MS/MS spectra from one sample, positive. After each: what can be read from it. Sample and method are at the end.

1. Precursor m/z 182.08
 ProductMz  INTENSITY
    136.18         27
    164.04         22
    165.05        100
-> Ion formula probably C9H12NO3+. A better scan would help confirm this. Elutes at 11.1 min. Energy setting: 35.

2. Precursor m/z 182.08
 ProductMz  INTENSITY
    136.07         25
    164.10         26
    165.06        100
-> Composition C9H12NO3+; not identified further. A better scan would help confirm this. The spectrum may be mixed. Elutes at 11.2 min. Energy setting: 35.

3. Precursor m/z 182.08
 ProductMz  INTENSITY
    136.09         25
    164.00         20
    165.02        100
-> Composition C9H12NO3+; not identified further. A better scan would help confirm this. Elutes at 11.2 min. Energy setting: 35.

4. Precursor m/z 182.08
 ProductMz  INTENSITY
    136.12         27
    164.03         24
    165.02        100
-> Composition C9H12NO3+; not identified further. A better scan would help confirm this. Elutes at 11.2 min. Energy setting: 35.

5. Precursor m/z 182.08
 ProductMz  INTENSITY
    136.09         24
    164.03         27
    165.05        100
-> Ion formula probably C9H12NO3+. A better scan would help confirm this. Elutes at 11.3 min. Energy setting: 35.

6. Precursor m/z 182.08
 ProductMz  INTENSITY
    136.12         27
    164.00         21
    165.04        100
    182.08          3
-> Ion formula probably C9H12NO3+. A better scan would help confirm this. Elutes at 11.3 min. Energy setting: 35.

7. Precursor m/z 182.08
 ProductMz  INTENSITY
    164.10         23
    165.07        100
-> Composition C9H12NO3+; not identified further. A better scan would help confirm this. Elutes at 11.3 min. Energy setting: 35.

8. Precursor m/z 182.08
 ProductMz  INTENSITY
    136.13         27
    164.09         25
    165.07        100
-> Composition C9H12NO3+; not identified further. A better scan would help confirm this. Elutes at 11.3 min. Energy setting: 35.

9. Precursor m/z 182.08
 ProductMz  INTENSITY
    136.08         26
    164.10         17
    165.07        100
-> Composition C9H12NO3+; not identified further. A better scan would help confirm this. Elutes at 11.4 min. Energy setting: 35.

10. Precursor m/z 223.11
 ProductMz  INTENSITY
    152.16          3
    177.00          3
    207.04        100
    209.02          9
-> Ion formula probably C11H15N2O3+. Another ion of the same compound would help confirm this. Elutes at 11.4 min. Energy setting: 35.

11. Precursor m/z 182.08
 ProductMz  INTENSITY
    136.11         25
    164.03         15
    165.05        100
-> Composition C9H12NO3+; not identified further. A better scan would help confirm this. Estimated probability 0.94. Elutes at 11.4 min. Energy setting: 35.

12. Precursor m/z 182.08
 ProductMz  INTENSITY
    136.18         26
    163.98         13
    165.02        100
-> Composition C9H12NO3+; not identified further. A better scan would help confirm this. Elutes at 11.4 min. Energy setting: 35.

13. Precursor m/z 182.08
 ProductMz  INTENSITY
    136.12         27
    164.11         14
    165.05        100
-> Composition C9H12NO3+; not identified further. A better scan would help confirm this. The spectrum may be mixed. Elutes at 11.5 min. Energy setting: 35.

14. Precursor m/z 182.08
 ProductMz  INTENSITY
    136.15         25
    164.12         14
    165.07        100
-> Ion formula probably C9H12NO3+. A better scan would help confirm this. Elutes at 11.5 min. Energy setting: 35.

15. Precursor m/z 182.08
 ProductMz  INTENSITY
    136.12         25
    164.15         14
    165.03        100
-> Composition C9H12NO3+; not identified further. A better scan would help confirm this. Elutes at 11.5 min. Energy setting: 35.

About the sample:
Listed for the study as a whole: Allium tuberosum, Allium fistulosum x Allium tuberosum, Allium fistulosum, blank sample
Mass spectrometer: LTQ-FT (Thermo Fisher Scientific)
Sample metadata: organism: Allium tuberosum; cultivar: Kinumidori; tissue: leaf
Project: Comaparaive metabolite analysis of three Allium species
